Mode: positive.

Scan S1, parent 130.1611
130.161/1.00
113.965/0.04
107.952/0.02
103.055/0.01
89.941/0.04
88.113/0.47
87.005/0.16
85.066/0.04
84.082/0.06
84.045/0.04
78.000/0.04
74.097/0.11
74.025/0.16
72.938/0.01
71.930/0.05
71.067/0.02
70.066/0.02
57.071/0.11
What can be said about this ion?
Mass differences fit C3H6 to 88.113, C4H8 to 74.097. Low-mass fragments fit 88.113 C5H14N+, 74.097 C4H12N+, 57.071 C4H9+. RT 3.9 min.

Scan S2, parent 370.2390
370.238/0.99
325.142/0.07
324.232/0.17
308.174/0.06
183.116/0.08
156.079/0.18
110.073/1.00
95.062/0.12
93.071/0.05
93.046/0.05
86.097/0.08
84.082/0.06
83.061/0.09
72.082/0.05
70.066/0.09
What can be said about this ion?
Mass differences fit CH2O2 to 324.232. Low-mass fragments fit 95.062 C5H7N2+, 86.097 C5H12N+, 84.082 C5H10N+, 83.061 C4H7N2+, 72.082 C4H10N+, 70.066 C4H8N+. RT 3.9 min.

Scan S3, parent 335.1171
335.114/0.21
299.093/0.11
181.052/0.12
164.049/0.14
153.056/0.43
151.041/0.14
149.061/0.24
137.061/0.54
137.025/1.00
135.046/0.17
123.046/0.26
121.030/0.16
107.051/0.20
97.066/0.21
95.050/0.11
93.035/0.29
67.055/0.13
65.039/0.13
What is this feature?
Ion formula probably C14H23O7S+. Another ion of the same compound would help confirm this. Some main peaks are unassigned, so the spectrum may be mixed. RT 3.9 min.

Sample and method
Organism or sample type: Mus musculus
Mass spectrometer: Q Exactive
Data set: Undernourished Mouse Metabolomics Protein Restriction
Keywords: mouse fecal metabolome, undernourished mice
